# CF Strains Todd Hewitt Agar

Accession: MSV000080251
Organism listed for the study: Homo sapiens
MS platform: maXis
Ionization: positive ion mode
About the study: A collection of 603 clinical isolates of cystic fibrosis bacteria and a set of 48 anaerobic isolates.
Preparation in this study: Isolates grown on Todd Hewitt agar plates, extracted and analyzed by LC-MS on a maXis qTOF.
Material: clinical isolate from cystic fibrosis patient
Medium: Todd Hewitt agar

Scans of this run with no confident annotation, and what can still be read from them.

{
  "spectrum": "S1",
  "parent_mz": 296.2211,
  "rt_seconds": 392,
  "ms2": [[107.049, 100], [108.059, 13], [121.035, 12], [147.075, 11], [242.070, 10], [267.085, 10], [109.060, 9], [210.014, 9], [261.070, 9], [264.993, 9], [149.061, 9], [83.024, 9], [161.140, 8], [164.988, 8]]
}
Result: Tentative composition C17H30NO3+. Estimated probability 0.79.
Fragment ions: 107.049 = C7H7O+; 149.061 = C9H9O2+

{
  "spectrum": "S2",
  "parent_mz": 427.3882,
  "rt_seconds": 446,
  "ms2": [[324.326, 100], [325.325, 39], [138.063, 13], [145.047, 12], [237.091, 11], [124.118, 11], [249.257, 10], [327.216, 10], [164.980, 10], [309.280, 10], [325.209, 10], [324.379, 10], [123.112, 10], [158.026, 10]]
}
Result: Tentative composition C25H51N2O3+.

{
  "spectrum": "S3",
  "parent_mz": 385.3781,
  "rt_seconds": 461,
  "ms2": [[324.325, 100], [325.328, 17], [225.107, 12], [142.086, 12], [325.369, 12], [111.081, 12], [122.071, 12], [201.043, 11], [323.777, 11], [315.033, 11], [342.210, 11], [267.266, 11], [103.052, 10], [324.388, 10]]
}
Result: Tentative composition C23H49N2O2+. This scan alone may not settle the call. Estimated probability 0.71.
Fragment ions: 111.081 = C7H11O+; 142.086 = C7H12NO2+; 267.266 = C18H35O+; 324.325 = C21H42NO+

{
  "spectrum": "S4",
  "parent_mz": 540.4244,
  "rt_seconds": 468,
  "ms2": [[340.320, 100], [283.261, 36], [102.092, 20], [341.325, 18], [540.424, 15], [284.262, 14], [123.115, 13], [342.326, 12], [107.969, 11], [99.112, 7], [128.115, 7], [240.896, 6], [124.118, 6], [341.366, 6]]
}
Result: Tentative composition C31H58NO6+. Estimated probability 0.81.
Fragment ions: 102.092 = C5H12NO+; 123.115 = C9H15+; 283.261 = C18H35O2+; 340.320 = C21H42NO2+; 540.424 = C31H58NO6+ (precursor)

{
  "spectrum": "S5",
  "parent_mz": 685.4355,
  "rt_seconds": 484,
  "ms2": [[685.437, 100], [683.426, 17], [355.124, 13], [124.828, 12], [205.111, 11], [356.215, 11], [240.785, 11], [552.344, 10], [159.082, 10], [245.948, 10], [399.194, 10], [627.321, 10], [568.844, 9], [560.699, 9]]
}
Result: The ion is C42H63NaO4P+. This ion alone may not settle the call.

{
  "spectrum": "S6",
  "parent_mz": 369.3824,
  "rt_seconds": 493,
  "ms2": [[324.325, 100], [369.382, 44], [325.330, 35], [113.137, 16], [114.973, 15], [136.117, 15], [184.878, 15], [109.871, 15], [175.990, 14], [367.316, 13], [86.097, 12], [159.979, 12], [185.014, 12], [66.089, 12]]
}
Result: Tentative composition C23H49N2O+.

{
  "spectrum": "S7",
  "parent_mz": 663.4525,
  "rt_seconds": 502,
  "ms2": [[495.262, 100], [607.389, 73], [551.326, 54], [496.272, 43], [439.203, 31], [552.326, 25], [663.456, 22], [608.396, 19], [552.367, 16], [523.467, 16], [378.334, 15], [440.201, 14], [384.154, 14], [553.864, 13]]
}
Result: [M+H]+ of C42H63O4P; best candidate, uncertain: Tris(2,4-di-tert-butylphenyl)phosphate, CC(C)(C)c1ccc(OP(=O)(Oc2ccc(C(C)(C)C)cc2C(C)(C)C)Oc2ccc(C(C)(C)C)cc2C(C)(C)C)c(C(C)(C)C)c1. Estimated probability 0.52.
Ranked candidates for C42H63O4P [M+H]+: Tris(2,4-di-tert-butylphenyl)phosphate, CC(C)(C)c1ccc(OP(=O)(Oc2ccc(C(C)(C)C)cc2C(C)(C)C)Oc2ccc(C(C)(C)C)cc2C(C)(C)C)c(C(C)(C)C)c1: 0.52; tris(2,6-ditert-butylphenyl) phosphate, CC(C)(C)c1cccc(C(C)(C)C)c1OP(=O)(Oc1c(C(C)(C)C)cccc1C(C)(C)C)Oc1c(C(C)(C)C)cccc1C(C)(C)C: 0.07; tris(2,5-ditert-butylphenyl) phosphate, CC(C)(C)c1ccc(C(C)(C)C)c(OP(=O)(Oc2cc(C(C)(C)C)ccc2C(C)(C)C)Oc2cc(C(C)(C)C)ccc2C(C)(C)C)c1: 0.03; other: 0.38
Fragment ions: 439.203 = C26H32O4P+; 495.262 = C30H40O4P+; 551.326 = C34H48O4P+; 607.389 = C38H56O4P+; 663.456 = C42H64O4P+ (precursor)

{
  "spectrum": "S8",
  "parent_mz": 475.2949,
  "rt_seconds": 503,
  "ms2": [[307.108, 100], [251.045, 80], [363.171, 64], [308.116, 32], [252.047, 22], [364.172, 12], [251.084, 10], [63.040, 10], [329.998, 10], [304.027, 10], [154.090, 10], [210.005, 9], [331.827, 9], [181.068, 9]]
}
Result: Tentative composition C28H44O4P+. This scan alone may not settle the call. Estimated probability 0.81.
Ranked candidates for C28H43O4P [M+H]+: bis(4-tert-butylphenyl) 2-ethylhexyl phosphate, CCCCC(CC)COP(=O)(Oc1ccc(C(C)(C)C)cc1)Oc1ccc(C(C)(C)C)cc1: 0.15; CC(C)(C)CC(C)(C)c1ccc(OP(=O)(O)Oc2ccc(C(C)(C)CC(C)(C)C)cc2)cc1: 0.13; bis(2,4-ditert-butylphenyl) hydrogen phosphate, CC(C)(C)c1ccc(OP(=O)(O)Oc2ccc(C(C)(C)C)cc2C(C)(C)C)c(C(C)(C)C)c1: 0.07; bis(4-octylphenyl) hydrogen phosphate, CCCCCCCCc1ccc(OP(=O)(O)Oc2ccc(CCCCCCCC)cc2)cc1: 0.04; other: 0.61
Fragment ions: 251.045 = C12H12O4P+; 307.108 = C16H20O4P+; 363.171 = C20H28O4P+

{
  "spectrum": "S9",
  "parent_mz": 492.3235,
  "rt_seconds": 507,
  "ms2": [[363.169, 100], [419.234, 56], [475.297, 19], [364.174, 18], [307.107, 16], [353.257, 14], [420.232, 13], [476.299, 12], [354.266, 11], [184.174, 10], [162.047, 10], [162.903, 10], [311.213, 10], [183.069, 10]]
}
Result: Tentative composition C28H47NO4P+. This ion alone may not settle the call. Estimated probability 0.82.
Fragment ions: 307.107 = C16H20O4P+; 363.169 = C20H28O4P+; 419.234 = C24H36O4P+; 475.297 = C28H44O4P+

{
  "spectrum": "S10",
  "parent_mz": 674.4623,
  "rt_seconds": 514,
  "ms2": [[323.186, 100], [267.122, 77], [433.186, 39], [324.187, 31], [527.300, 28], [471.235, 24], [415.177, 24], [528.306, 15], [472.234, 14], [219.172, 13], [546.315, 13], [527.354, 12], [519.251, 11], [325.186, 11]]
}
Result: Likely CC(C)(C)c1cc(CCC(=O)OCC(CO)(CO)COC(=O)CCc2cc(C(C)(C)C)c(O)c(C(C)(C)C)c2)cc(C(C)(C)C)c1O (C39H60O8, [M+NH4]+). Estimated probability 0.74.
Ranked candidates for C39H60O8 [M+NH4]+: CC(C)(C)c1cc(CCC(=O)OCC(CO)(CO)COC(=O)CCc2cc(C(C)(C)C)c(O)c(C(C)(C)C)c2)cc(C(C)(C)C)c1O: 0.74; other: 0.26
Fragment ions: 267.122 = C14H19O5+; 323.186 = C18H27O5+; 325.186 = C14H29O8+; 433.186 = C23H29O8+

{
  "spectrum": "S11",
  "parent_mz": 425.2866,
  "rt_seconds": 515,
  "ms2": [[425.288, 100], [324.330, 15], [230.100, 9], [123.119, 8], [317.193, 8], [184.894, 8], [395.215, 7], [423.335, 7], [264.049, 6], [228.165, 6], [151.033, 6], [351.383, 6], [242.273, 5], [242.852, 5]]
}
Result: Tentative composition C22H42NaO6+. This scan alone may not settle the call.

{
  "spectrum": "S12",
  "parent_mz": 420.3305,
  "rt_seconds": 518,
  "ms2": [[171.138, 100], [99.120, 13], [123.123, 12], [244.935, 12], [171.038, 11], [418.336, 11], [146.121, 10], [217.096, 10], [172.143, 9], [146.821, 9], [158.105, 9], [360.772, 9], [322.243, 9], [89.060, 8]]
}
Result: [M+NH4]+ of C22H42O6; a weak lead is Triethylene glycol bis(2-ethylhexanoate), CCCCC(CC)C(=O)OCCOCCOCCOC(=O)C(CC)CCCC or something close to it. Estimated probability 0.51.
Ranked candidates for C22H42O6 [M+NH4]+: Triethylene glycol bis(2-ethylhexanoate), CCCCC(CC)C(=O)OCCOCCOCCOC(=O)C(CC)CCCC: 0.16; other: 0.84
Fragment ions: 171.138 = C10H19O2+

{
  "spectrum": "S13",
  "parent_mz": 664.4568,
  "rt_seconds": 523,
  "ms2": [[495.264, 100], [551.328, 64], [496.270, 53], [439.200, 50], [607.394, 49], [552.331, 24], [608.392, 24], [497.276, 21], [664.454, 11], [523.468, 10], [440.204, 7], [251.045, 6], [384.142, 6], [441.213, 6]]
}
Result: [M+H]+ of C42H63O4P; a weak lead is Tris(2,4-di-tert-butylphenyl)phosphate, CC(C)(C)c1ccc(OP(=O)(Oc2ccc(C(C)(C)C)cc2C(C)(C)C)Oc2ccc(C(C)(C)C)cc2C(C)(C)C)c(C(C)(C)C)c1 or something close to it. What was isolated is the M+1 isotope of that ion. Estimated probability 0.50.

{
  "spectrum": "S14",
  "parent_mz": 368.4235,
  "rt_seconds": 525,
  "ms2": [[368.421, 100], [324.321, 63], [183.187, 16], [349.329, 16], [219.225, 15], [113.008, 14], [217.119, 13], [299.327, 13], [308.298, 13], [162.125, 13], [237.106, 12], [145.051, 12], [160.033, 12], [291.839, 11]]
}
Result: Tentative composition C25H54N+. This scan alone may not settle the call. Much of the strong signal is not assigned to this ion.

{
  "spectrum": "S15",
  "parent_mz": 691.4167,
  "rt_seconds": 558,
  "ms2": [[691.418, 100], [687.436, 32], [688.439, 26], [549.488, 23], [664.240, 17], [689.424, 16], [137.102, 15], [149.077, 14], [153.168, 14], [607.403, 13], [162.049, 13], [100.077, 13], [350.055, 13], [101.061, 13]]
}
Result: The ion is C40H60NaO8+. This ion alone may not settle the call.

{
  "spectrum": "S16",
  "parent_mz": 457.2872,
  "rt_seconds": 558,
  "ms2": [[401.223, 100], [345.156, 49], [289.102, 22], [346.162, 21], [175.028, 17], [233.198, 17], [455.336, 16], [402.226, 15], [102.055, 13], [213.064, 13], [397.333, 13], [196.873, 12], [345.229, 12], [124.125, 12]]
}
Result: Losses from the precursor: C4H8 to 401.223. Low-mass fragments fit 102.055 C4H8NO2+. Formula: undetermined. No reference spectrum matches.

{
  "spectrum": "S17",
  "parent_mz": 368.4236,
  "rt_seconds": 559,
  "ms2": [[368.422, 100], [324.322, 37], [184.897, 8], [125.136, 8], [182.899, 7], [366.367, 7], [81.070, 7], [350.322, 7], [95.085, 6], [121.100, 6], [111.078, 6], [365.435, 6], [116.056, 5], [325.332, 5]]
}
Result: Tentative composition C25H54N+. This scan alone may not settle the call.

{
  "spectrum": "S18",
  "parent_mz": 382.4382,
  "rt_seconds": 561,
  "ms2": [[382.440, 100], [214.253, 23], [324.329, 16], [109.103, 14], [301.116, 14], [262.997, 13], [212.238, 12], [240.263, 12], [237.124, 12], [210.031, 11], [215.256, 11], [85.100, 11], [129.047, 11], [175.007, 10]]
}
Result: Tentative composition C26H56N+. This scan alone may not settle the call.

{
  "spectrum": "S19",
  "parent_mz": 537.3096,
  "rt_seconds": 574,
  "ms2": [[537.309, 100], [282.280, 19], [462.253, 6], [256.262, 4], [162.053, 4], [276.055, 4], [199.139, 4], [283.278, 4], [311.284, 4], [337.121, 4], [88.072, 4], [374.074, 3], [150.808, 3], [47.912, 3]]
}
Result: Tentative composition C31H47NaO4P+. This ion alone may not settle the call.

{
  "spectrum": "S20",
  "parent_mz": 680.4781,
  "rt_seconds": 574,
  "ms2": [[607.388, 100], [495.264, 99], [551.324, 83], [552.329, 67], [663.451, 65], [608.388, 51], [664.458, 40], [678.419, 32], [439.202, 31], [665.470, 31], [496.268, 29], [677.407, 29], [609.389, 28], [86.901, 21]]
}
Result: Tentative composition C42H67NO4P+.

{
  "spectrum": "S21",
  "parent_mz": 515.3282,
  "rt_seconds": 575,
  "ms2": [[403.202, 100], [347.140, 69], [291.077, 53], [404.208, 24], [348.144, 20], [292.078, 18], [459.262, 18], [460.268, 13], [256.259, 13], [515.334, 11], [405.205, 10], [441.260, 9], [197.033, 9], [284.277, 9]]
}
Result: Likely formula C31H47O4P ([M+H]+, ion C31H48O4P+). Estimated probability 0.84.
Ranked candidates for C31H47O4P [M+H]+: CC(=O)CP(=O)(Oc1ccc(C(C)(C)C)cc1C(C)(C)C)Oc1ccc(C(C)(C)C)cc1C(C)(C)C (in silico): 0.06; CC(C)(C)c1cc2c(c(C(C)(C)C)c1)OP(=O)(O)Oc1c(cc(C(C)(C)C)cc1C(C)(C)C)CCC2: 0.06; other: 0.88
Fragment ions: 291.077 = C15H16O4P+; 347.140 = C19H24O4P+; 403.202 = C23H32O4P+; 459.262 = C27H40O4P+

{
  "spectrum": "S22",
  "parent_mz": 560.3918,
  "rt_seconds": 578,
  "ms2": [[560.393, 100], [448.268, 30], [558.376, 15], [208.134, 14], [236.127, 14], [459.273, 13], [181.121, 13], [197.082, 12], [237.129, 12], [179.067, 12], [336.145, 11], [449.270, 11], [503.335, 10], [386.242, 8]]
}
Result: Tentative composition C31H55NNaO6+. This scan alone may not settle the call. Estimated probability 0.73.
Fragment ions: 179.067 = C8H12NaO3+; 208.134 = C12H18NO2+; 236.127 = C13H18NO3+; 448.268 = C23H39NNaO6+; 459.273 = C25H40NaO6+; 503.335 = C28H48NaO6+; 560.393 = C31H55NNaO6+ (precursor)

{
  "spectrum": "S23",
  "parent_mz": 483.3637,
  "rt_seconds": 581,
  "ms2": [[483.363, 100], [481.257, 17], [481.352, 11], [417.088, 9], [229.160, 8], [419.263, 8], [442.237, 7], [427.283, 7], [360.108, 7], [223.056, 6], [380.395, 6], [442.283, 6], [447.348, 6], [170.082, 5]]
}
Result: Tentative composition C26H52NaO6+. This ion alone may not settle the call.

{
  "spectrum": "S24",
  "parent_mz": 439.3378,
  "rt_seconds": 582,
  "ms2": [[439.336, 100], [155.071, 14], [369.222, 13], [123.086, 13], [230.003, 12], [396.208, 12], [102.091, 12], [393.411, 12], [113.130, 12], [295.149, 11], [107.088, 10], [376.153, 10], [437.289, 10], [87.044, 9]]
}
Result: Tentative composition C24H48NaO5+. This ion alone may not settle the call.

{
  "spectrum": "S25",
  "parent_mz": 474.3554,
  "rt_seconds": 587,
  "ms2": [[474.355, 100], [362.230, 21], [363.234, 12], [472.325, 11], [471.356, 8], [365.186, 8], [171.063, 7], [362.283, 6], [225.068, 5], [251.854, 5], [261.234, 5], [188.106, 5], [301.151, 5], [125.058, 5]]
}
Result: Tentative composition C29H48NO4+. This scan alone may not settle the call.

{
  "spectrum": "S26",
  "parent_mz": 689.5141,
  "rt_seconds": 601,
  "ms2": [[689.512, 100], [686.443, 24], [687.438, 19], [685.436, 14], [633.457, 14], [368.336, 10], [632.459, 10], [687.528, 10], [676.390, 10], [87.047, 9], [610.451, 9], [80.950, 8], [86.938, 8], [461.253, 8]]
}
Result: Tentative composition C38H74O8P+. This scan alone may not settle the call.

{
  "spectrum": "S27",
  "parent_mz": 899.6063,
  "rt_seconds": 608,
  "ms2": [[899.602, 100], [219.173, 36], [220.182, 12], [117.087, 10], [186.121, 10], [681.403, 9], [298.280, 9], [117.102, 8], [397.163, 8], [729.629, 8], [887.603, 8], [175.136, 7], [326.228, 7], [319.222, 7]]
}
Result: Tentative composition C56H83O9+. This ion alone may not settle the call.

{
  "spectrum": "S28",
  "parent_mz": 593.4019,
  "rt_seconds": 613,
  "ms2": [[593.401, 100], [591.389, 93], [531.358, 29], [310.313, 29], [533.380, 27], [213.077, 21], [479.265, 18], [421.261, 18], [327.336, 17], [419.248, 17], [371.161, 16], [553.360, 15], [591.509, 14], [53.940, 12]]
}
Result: Tentative composition C32H58NaO8+. This scan alone may not settle the call.

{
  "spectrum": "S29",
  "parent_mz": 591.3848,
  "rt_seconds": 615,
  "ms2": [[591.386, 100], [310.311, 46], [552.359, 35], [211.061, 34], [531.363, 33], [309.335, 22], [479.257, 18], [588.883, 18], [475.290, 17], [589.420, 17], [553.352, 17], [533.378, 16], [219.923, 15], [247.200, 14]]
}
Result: Losses from the precursor: C2H4O2 to 531.363. Formula: undetermined. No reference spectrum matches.
